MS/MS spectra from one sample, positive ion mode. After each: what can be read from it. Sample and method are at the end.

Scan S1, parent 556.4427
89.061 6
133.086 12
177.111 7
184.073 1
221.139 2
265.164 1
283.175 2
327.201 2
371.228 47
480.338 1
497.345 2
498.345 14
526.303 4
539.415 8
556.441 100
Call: [M+NH4]+ of C28H58O9; a weak lead is Octaethylene glycol monododecyl ether, CCCCCCCCCCCCOCCOCCOCCOCCOCCOCCOCCOCCO or something close to it. Likely class: Organooxygen compounds. (p = 0.57). RT 1.5 min.
Ranked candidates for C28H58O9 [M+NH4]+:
  Octaethylene glycol monododecyl ether, CCCCCCCCCCCCOCCOCCOCCOCCOCCOCCOCCOCCO, p=0.57
  CCCCCCCCCCC(C)OCCOCCOCCOCCOCCOCCOCCOCCO (in silico), p=0.03
  something else, p=0.40
Assigned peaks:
  133.086 C6H13O3+
  177.111 C8H17O4+
  221.139 C10H21O5+
  327.201 C14H31O8+
  371.228 C16H35O9+
  539.415 C28H59O9+ loss of NH3
  556.441 precursor

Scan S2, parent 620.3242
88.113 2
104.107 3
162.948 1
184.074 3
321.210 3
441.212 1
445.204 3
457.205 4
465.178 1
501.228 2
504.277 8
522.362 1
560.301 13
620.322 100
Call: Neutral losses: C2H4O2 to 560.301. Low-mass fragments fit 104.107 C5H14NO+, 88.113 C5H14N+. Often a marker: 104.107 (choline); isomers are possible. RT 1.7 min.

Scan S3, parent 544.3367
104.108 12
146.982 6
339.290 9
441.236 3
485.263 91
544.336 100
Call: A weak lead: LPC 18:1, C26H52NO7P, [M+Na]+. This ion alone may not settle the call. (p = 0.51). RT 1.8 min.
Assigned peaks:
  104.108 C5H14NO+
  146.982 C2H5NaO4P+
  339.290 C21H39O3+
  485.263 C23H43NaO7P+ loss of C3H9N
  544.336 precursor

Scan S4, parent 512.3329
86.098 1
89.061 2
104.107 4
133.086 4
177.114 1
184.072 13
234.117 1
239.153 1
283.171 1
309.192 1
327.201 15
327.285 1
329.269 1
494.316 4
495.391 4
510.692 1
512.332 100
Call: Tentative composition C24H51NO8P+. RT 1.2 min.

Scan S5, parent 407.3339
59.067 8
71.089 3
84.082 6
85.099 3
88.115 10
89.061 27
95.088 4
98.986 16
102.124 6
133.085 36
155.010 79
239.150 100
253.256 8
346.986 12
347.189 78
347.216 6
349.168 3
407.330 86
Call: Low-mass fragments fit 89.061 C4H9O2+, 84.082 C5H10N+. Often a marker: 89.061 (polyethylene glycol unit); isomers are possible. RT 1.7 min.

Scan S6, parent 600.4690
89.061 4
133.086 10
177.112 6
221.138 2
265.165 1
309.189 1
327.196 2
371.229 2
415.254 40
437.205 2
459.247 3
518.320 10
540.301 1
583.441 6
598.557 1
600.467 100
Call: [M+NH4]+ of C30H62O10; a weak lead is Polidocanol, CCCCCCCCCCCCOCCOCCOCCOCCOCCOCCOCCOCCOCCO or something close to it. Likely class: Organooxygen compounds. (p = 0.66). RT 1.5 min.
Ranked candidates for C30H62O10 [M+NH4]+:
  Polidocanol, CCCCCCCCCCCCOCCOCCOCCOCCOCCOCCOCCOCCOCCO, p=0.66
  CCCCCCCCCCC(C)OCCOCCOCCOCCOCCOCCOCCOCCOCCO (in silico), p=0.03
  something else, p=0.31
Assigned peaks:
  133.086 C6H13O3+
  177.112 C8H17O4+
  221.138 C10H21O5+
  371.229 C16H35O9+
  415.254 C18H39O10+
  583.441 C30H63O10+ loss of NH3
  600.467 precursor

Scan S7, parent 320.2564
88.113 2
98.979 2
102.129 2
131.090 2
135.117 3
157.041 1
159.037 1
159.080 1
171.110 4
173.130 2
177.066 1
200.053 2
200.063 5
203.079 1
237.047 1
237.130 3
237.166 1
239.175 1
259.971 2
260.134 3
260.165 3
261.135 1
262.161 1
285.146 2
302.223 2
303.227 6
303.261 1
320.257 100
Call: Composition C18H35NNaO2+; not identified further. This ion alone may not settle the call. RT 1.4 min.

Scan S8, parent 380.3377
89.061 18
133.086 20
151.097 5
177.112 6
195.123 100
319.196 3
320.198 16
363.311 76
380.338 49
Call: [M+NH4]+ of C20H42O5; probably 3,6,9,12-Tetraoxatetracosan-1-ol, CCCCCCCCCCCCOCCOCCOCCOCCO or a near isomer. Likely class: Organooxygen compounds. (p = 0.79). RT 1.8 min.
Ranked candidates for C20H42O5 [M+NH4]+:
  3,6,9,12-Tetraoxatetracosan-1-ol, CCCCCCCCCCCCOCCOCCOCCOCCO, p=0.79
  2-[2-[2-[2-(3-methylundecoxy)ethoxy]ethoxy]ethoxy]ethanol, CCCCCCCCC(C)CCOCCOCCOCCOCCO, p=0.04
  something else, p=0.17
Assigned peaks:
  151.097 C6H15O4+
  195.123 C8H19O5+
  363.311 C20H43O5+ loss of NH3
  380.338 precursor

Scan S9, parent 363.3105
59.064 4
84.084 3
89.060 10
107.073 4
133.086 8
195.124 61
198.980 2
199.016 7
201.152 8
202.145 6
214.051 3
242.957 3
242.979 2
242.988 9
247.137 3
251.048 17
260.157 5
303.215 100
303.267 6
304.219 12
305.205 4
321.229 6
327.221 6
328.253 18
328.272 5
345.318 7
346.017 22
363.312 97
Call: Tentative composition C20H43O5+. RT 1.8 min.

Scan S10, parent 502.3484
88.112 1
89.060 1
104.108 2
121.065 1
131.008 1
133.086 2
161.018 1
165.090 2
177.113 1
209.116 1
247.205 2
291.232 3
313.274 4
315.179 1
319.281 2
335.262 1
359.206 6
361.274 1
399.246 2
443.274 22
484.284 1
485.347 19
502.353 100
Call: Neutral losses: C3H9N to 443.274. Low-mass fragments fit 104.108 C5H14NO+. RT 1.5 min.

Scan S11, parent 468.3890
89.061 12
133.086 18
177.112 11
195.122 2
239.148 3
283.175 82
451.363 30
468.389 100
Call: [M+NH4]+ of C24H50O7; a weak lead is Hexaethylene glycol monododecyl ether, CCCCCCCCCCCCOCCOCCOCCOCCOCCOCCO or something close to it. Likely class: Organooxygen compounds. (p = 0.51). RT 1.6 min.
Ranked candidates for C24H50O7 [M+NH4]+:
  Hexaethylene glycol monododecyl ether, CCCCCCCCCCCCOCCOCCOCCOCCOCCOCCO, p=0.27
  CCCCCCCCCCC(C)OCCOCCOCCOCCOCCOCCO (in silico), p=0.04
  CCCCCCCC(CCCC)OCCOCCOCCOCCOCCOCCO, p=0.03
  something else, p=0.66
Assigned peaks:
  283.175 C12H27O7+
  451.363 C24H51O7+ loss of NH3
  468.389 precursor

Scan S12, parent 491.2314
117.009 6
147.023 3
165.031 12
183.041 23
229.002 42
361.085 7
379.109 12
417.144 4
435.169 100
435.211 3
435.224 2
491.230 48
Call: Tentative composition C23H41O7P2+. (p = 0.59). RT 1.7 min.
Assigned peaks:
  165.031 C5H10O4P+
  229.002 C5H11O6P2+
  379.109 C15H25O7P2+
  435.169 C19H33O7P2+ loss of C4H8
  491.230 precursor

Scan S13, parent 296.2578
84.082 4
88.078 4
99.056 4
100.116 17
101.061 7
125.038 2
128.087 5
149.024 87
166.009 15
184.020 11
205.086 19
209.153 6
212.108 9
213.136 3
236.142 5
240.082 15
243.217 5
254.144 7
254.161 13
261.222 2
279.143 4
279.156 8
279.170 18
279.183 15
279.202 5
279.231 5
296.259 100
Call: Tentative composition C18H34NO2+. The call may need more than this one scan. Some main peaks are unassigned, so the spectrum may be mixed. RT 1.5 min.

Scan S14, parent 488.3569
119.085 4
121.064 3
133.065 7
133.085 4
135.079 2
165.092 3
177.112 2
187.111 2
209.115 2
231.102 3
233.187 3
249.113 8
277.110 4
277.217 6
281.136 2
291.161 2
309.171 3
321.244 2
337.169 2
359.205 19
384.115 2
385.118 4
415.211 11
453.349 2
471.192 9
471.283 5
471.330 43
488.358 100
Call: Likely CC(C)(C)CC(C)(C)c1ccc(OCCOCCOCCOCCOCCOCCO)cc1 (C26H46O7, [M+NH4]+). Likely class: Benzene and substituted derivatives. A better scan would help confirm this. (p = 0.72). RT 1.2 min.
Ranked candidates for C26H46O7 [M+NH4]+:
  CC(C)(C)CC(C)(C)c1ccc(OCCOCCOCCOCCOCCOCCO)cc1, p=0.72
  something else, p=0.28
Assigned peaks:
  119.085 C9H11+
  121.064 C8H9O+
  133.065 C9H9O+
  165.092 C10H13O2+
  231.102 C14H15O3+
  249.113 C14H17O4+
  359.205 C18H31O7+ from *c1ccc(OCCOCCOCCOCCOCCOCCO)cc1
  471.330 C26H47O7+ loss of NH3
  488.358 precursor

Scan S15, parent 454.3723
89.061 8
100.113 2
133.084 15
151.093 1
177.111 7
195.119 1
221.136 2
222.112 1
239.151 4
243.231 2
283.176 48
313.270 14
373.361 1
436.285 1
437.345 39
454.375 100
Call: [M+NH4]+ of C23H48O7; a weak lead is CCCCCCCCCCCOCCOCCOCCOCCOCCOCCO or something close to it. Likely class: Organooxygen compounds. (p = 0.50). RT 1.4 min.
Ranked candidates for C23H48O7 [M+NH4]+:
  CCCCCCCCCCCOCCOCCOCCOCCOCCOCCO, p=0.39
  CCCCCCCCCC(C)OCCOCCOCCOCCOCCOCCO (in silico), p=0.03
  something else, p=0.58
Assigned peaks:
  177.111 C8H17O4+
  283.176 C12H27O7+
  437.345 C23H49O7+ loss of NH3
  454.375 precursor

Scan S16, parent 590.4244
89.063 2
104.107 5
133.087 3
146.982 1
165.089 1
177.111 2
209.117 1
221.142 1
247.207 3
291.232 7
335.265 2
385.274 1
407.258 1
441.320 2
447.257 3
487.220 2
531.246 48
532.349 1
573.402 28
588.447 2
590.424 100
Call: Composition C31H60NO9+; not identified further. RT 1.3 min.

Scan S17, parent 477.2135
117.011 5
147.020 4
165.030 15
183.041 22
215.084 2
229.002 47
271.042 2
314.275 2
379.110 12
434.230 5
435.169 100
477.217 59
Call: Tentative composition C22H39O7P2+. Likely class: Benzene and substituted derivatives. (p = 0.74). RT 1.7 min.
Assigned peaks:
  229.002 C5H11O6P2+
  435.169 C19H33O7P2+ loss of C3H6
  477.217 precursor

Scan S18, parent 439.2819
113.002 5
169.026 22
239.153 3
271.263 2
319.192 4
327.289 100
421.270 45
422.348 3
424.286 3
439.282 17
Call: Ion C21H44O7P+, likely [M+H]+ of C21H43O7P; structure open. (p = 0.75). RT 1.7 min.
Ranked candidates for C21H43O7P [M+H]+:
  CCCCCCCCCCCCCCCCC(=O)OCC(O)COP(=O)(O)OC (in silico), p=0.17
  something else, p=0.83
Assigned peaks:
  169.026 C4H10O5P+
  327.289 C20H39O3+
  421.270 C21H42O6P+ loss of H2O
  439.282 precursor

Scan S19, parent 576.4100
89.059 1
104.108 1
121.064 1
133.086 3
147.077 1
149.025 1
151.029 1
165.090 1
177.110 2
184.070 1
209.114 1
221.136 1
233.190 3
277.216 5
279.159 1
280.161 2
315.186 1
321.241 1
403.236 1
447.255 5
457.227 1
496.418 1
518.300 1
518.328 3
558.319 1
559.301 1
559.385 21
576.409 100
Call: [M+NH4]+ of C30H54O9; best candidate, uncertain: Anapoe-X-114, CC(C)(C)CC(C)(C)c1ccc(OCCOCCOCCOCCOCCOCCOCCOCCO)cc1. A better scan would help confirm this. (p = 0.55). RT 1.1 min.
Ranked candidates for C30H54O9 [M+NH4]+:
  Anapoe-X-114, CC(C)(C)CC(C)(C)c1ccc(OCCOCCOCCOCCOCCOCCOCCOCCO)cc1, p=0.55
  CCCCCCCCc1ccc(OCCOCCOCCOCCOCCOCCOCCOCCO)cc1, p=0.04
  something else, p=0.41
Assigned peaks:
  133.086 C6H13O3+
  233.190 C16H25O+
  277.216 C18H29O2+
  279.159 C16H23O4+
  559.385 C30H55O9+ loss of NH3
  576.409 precursor

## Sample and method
Species: Rattus norvegicus
Study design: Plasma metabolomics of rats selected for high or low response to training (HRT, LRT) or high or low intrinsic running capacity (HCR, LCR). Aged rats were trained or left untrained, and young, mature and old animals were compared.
Time: 4 week of age
Treatment: untrained control
Strain: high capacity runner (HCR)
Material: plasma
Sex: Male
Method: RP LC-QTOF
Study: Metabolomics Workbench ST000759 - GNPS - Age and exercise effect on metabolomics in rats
